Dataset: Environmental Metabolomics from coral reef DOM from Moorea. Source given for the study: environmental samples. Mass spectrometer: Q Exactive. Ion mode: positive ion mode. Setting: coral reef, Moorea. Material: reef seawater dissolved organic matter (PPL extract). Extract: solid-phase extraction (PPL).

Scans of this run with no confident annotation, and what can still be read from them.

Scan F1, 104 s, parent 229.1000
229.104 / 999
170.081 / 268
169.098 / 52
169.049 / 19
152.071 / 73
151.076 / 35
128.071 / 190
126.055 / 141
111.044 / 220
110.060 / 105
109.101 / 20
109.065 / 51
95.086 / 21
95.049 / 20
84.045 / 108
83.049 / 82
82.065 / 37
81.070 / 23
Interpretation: By mass alone: 169.098 C8H13N2O2+, 152.071 C8H10NO2+, 151.076 C9H11O2+, 128.071 C6H10NO2+, 126.055 C6H8NO2+, 111.044 C6H7O2+, 110.060 C6H8NO+, 109.101 C8H13+, 109.065 C7H9O+, 95.086 C7H11+, 95.049 C6H7O+, 84.045 C4H6NO+, 83.049 C5H7O+, 82.065 C5H8N+, 81.070 C6H9+. Possible markers: 84.045 (glutamate or glutamine fragment). No confident formula. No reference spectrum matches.

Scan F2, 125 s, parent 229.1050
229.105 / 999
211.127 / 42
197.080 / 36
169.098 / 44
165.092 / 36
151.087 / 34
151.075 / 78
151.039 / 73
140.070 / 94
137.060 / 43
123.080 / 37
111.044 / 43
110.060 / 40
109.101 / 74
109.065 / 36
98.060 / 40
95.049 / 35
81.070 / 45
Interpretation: Tentative composition C9H18NaO5+. This spectrum alone may not be enough to confirm it.

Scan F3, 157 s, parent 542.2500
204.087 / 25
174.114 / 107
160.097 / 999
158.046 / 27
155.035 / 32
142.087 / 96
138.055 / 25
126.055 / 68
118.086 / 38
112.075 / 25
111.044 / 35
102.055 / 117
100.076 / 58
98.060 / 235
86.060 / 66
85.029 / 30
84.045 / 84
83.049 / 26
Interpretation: By mass alone: 160.097 C7H14NO3+, 142.087 C7H12NO2+, 126.055 C6H8NO2+, 102.055 C4H8NO2+, 100.076 C5H10NO+, 98.060 C5H8NO+, 86.060 C4H8NO+, 84.045 C4H6NO+. Candidate ion formulas, none certain: C28H36N3O8+, score 0.35. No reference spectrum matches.

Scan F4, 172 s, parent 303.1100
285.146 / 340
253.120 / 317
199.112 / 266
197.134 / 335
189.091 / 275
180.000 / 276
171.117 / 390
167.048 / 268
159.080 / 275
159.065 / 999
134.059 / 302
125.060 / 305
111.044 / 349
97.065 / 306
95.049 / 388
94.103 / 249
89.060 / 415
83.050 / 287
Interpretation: By mass alone: 171.117 C13H15+, 159.080 C11H11O+, 159.065 C7H11O4+, 125.060 C7H9O2+, 111.044 C6H7O2+, 97.065 C6H9O+, 95.049 C6H7O+, 89.060 C4H9O2+, 83.050 C5H7O+. Possible markers: 89.060 (polyethylene glycol unit). Candidate ion formulas, none certain: C14H15N4O4+, score 0.08. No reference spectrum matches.

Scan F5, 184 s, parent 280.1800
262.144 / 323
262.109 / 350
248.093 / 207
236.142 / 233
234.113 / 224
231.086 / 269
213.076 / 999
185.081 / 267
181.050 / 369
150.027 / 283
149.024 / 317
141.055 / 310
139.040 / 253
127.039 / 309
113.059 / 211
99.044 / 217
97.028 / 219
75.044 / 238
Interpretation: By mass alone: 75.044 C3H7O2+. No confident formula. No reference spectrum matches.

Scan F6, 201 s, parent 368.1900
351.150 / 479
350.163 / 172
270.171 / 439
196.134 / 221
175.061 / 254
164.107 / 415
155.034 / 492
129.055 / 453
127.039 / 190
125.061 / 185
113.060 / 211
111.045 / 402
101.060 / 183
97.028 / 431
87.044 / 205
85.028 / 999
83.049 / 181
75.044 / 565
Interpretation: By mass alone: 164.107 C10H14NO+, 155.034 C7H7O4+, 129.055 C6H9O3+, 127.039 C6H7O3+, 113.060 C6H9O2+, 111.045 C6H7O2+, 101.060 C5H9O2+, 97.028 C5H5O2+, 87.044 C4H7O2+, 85.028 C4H5O2+, 83.049 C5H7O+, 75.044 C3H7O2+. Candidate ion formulas, none certain: C19H30NO4S+, score 0.46. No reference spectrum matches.

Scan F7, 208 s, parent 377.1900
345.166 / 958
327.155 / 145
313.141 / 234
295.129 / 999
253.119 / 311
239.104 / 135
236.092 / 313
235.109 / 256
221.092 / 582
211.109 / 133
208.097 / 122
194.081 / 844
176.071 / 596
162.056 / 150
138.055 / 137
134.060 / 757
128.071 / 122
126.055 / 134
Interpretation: By mass alone: 138.055 C7H8NO2+, 128.071 C6H10NO2+, 126.055 C6H8NO2+. No confident formula. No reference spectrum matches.

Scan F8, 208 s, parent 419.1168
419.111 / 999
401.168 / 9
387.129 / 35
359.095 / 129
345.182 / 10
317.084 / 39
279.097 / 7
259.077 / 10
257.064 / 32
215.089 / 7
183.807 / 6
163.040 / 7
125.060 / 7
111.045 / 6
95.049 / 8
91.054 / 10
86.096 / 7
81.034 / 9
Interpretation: Neutral losses: C2H4O2 to 359.095, C6H10O5 to 257.064. By mass alone: 125.060 C7H9O2+, 95.049 C6H7O+, 91.054 C7H7+, 86.096 C5H12N+, 81.034 C5H5O+. No confident formula. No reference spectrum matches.

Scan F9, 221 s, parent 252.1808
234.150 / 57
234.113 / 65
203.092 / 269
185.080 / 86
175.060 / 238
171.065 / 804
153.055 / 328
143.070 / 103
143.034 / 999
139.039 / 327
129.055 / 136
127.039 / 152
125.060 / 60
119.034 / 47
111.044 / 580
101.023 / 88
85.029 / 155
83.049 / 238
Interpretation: No confident formula. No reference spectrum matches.

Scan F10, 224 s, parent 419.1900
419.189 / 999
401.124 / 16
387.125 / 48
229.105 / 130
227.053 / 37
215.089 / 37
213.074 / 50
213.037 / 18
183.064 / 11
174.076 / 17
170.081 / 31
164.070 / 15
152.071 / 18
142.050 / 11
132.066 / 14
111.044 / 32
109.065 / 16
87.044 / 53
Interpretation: Tentative composition C17H32NaO10+. This ion alone may not settle the call.
Annotated peaks: 87.044 = C4H7O2+; 109.065 = C7H9O+; 111.044 = C6H7O2+; 183.064 = C7H12NaO4+; 213.037 = C7H10NaO6+; 213.074 = C8H14NaO5+; 215.089 = C8H16NaO5+; 227.053 = C8H12NaO6+; 229.105 = C9H18NaO5+; 419.189 = precursor

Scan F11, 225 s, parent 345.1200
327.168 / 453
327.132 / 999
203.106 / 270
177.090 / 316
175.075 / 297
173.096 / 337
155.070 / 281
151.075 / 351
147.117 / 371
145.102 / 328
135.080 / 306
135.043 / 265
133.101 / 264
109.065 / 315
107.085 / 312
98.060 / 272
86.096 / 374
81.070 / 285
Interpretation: By mass alone: 147.117 C11H15+, 145.102 C11H13+, 133.101 C10H13+, 109.065 C7H9O+, 107.085 C8H11+, 98.060 C5H8NO+, 86.096 C5H12N+, 81.070 C6H9+. Possible markers: 86.096 (leucine or isoleucine immonium). No confident formula. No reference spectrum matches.

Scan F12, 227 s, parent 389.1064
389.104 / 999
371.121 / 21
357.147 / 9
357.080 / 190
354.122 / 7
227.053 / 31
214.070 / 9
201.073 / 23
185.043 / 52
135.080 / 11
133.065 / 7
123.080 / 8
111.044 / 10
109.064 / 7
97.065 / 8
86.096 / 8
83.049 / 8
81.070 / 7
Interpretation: C14H22NaO11+; most likely C14H22O11 as [M+Na]+. No structure assigned. This ion alone may not settle the call.
Annotated peaks: 83.049 = C5H7O+; 97.065 = C6H9O+; 111.044 = C6H7O2+; 123.080 = C8H11O+; 135.080 = C9H11O+; 185.043 = C6H10NaO5+; 201.073 = C7H14NaO5+; 227.053 = C8H12NaO6+; 357.080 = C13H18NaO10+ loss of CH4O; 389.104 = precursor

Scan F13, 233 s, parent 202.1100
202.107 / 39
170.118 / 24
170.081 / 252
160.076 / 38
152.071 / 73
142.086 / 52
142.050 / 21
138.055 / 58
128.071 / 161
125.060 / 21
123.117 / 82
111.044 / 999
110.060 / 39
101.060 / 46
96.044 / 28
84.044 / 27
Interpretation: By mass alone: 123.117 C9H15+. No confident formula. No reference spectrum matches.

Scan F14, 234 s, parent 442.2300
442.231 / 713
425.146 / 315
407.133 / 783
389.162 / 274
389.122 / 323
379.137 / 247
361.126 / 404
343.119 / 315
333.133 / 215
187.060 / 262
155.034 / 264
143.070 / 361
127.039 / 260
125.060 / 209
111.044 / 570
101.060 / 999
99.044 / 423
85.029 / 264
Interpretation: By mass alone: 155.034 C7H7O4+, 143.070 C7H11O3+, 127.039 C6H7O3+, 125.060 C7H9O2+, 111.044 C6H7O2+, 101.060 C5H9O2+, 99.044 C5H7O2+, 85.029 C4H5O2+. No confident formula. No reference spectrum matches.

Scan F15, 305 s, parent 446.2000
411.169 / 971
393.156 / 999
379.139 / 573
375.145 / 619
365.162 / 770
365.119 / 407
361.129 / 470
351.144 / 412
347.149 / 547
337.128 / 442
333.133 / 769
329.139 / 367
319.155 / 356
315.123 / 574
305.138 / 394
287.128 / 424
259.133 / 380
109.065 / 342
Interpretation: By mass alone: 109.065 C7H9O+. No confident formula. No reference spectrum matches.

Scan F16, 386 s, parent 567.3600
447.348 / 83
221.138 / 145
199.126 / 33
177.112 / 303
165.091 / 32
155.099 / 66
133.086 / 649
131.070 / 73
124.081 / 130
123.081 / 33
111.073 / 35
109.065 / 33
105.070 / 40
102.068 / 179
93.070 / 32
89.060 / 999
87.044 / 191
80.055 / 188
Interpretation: By mass alone: 133.086 C6H13O3+, 131.070 C6H11O3+, 89.060 C4H9O2+, 87.044 C4H7O2+. Possible markers: 133.086 (polyethylene glycol unit), 89.060 (polyethylene glycol unit). No confident formula. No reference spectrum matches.

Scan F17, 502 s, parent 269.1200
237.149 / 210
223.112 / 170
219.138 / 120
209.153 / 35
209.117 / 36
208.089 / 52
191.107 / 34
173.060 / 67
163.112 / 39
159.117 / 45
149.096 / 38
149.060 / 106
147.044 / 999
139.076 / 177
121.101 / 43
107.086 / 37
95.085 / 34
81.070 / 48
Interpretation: Reads as calcium adduct ion (CaC10H26O3Cl+).

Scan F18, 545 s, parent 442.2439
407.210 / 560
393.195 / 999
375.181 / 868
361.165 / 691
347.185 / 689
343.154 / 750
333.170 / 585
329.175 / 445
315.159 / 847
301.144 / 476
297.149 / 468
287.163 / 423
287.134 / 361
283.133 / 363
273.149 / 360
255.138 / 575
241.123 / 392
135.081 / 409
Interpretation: C22H36NO8+; most likely C22H32O8 as [M+NH4]+. No structure assigned.
Annotated peaks: 135.081 = C9H11O+; 241.123 = C16H17O2+; 297.149 = C19H21O3+; 315.159 = C19H23O4+; 329.175 = C20H25O4+; 333.170 = C19H25O5+; 343.154 = C20H23O5+ loss of C2H13NO3; 347.185 = C20H27O5+ loss of C2H9NO3; 361.165 = C20H25O6+ loss of C2H11NO2; 375.181 = C21H27O6+ loss of CH9NO2

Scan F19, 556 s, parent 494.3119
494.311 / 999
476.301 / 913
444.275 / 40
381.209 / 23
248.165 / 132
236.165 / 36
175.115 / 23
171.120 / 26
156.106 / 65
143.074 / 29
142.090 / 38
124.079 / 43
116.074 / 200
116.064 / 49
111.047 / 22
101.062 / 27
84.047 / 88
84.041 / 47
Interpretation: Tentative composition C27H44NO7+. This scan alone may not settle the call.
Annotated peaks: 248.165 = C15H22NO2+; 444.275 = C26H38NO5+ loss of CH6O2; 476.301 = C27H42NO6+ loss of H2O; 494.311 = precursor

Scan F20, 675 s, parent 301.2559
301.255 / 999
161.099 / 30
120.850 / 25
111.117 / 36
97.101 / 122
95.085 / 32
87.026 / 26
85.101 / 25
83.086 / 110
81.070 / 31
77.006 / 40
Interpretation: Ion formula C18H37OS+; adduct and structure open. This scan alone may not settle the call.
Annotated peaks: 77.006 = C2H5OS+; 81.070 = C6H9+; 83.086 = C6H11+; 85.101 = C6H13+; 87.026 = C4H7S+; 95.085 = C7H11+; 97.101 = C7H13+; 111.117 = C8H15+; 161.099 = C8H17OS+; 301.255 = precursor

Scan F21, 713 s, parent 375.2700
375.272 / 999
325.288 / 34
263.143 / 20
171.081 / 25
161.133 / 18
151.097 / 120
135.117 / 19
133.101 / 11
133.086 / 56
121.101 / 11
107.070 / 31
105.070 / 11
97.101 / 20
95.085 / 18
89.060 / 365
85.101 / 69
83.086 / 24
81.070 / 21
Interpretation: By mass alone: 161.133 C12H17+, 151.097 C6H15O4+, 135.117 C10H15+, 133.086 C6H13O3+, 107.070 C4H11O3+, 97.101 C7H13+, 89.060 C4H9O2+, 85.101 C6H13+, 83.086 C6H11+, 81.070 C6H9+. Possible markers: 133.086 (polyethylene glycol unit), 89.060 (polyethylene glycol unit). No confident formula. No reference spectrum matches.

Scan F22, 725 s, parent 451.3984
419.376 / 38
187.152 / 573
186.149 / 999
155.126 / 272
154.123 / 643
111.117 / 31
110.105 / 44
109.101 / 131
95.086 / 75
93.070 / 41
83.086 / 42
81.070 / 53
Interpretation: C28H52NO3+; most likely C28H51NO3 as [M+H]+. No structure assigned. What was isolated is the M+1 isotope of that ion.

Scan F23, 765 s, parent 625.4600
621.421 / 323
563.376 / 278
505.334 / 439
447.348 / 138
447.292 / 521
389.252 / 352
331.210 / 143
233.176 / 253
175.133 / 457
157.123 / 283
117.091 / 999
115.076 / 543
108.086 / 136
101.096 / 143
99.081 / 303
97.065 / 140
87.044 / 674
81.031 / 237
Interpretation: By mass alone: 157.123 C9H17O2+, 117.091 C6H13O2+, 115.076 C6H11O2+, 101.096 C6H13O+, 99.081 C6H11O+, 97.065 C6H9O+, 87.044 C4H7O2+. No confident formula. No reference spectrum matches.
